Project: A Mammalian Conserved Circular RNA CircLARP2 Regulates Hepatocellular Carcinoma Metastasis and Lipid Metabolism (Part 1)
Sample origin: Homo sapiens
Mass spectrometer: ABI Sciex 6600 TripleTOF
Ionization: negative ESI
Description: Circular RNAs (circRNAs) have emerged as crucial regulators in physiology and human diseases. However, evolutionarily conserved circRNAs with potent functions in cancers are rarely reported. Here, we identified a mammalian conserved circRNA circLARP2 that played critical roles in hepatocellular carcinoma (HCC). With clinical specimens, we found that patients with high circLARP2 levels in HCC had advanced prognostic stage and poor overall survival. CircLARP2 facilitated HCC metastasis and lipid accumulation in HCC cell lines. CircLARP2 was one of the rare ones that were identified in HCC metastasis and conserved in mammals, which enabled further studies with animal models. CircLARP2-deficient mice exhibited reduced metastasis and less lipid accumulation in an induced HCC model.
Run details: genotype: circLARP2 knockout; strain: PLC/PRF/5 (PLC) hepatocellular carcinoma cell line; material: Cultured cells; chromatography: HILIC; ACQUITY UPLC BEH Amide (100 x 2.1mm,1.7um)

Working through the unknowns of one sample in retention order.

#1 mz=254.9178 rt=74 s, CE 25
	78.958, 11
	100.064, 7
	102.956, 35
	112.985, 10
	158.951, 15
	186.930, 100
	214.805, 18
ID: Reads as inorganic or metal-containing ion. (p = 0.80) The spectrum may be mixed.

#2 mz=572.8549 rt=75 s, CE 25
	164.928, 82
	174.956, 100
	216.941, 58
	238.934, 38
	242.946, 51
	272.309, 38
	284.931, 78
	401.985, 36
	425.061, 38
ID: Reads as inorganic or metal-containing ion. (p = 0.65)

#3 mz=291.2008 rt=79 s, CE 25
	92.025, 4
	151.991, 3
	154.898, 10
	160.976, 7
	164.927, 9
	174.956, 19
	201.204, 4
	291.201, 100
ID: Reads as inorganic or metal-containing ion. (p = 0.80)

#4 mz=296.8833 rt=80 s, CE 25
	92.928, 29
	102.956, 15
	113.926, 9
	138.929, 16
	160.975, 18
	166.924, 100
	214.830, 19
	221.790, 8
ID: Reads as inorganic or metal-containing ion. (p = 0.80)

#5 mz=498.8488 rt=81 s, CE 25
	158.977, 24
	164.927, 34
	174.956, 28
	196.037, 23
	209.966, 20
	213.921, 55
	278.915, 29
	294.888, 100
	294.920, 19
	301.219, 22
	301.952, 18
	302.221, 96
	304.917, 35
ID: Reads as inorganic or metal-containing ion. (p = 0.65) The spectrum may be mixed.

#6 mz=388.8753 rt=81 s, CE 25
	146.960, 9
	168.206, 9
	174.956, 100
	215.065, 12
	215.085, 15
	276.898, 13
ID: Reads as inorganic or metal-containing ion. (p = 0.80)

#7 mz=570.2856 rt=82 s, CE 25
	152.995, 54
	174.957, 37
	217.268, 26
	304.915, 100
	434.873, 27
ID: Ion formula probably C28H45NO9P-. Some main peaks are unassigned, so the spectrum may be mixed.

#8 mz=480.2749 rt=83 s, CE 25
	163.967, 4
	168.043, 7 "C4H11NO4P-"
	227.202, 100 "C14H27O2-"
	253.218, 4 "C16H29O2-"
	254.224, 5
	480.280, 7 "C22H43NO8P- precursor"
ID: A weak lead: PE 17:0, C22H44NO8P, [M-H]-. (p = 0.54)
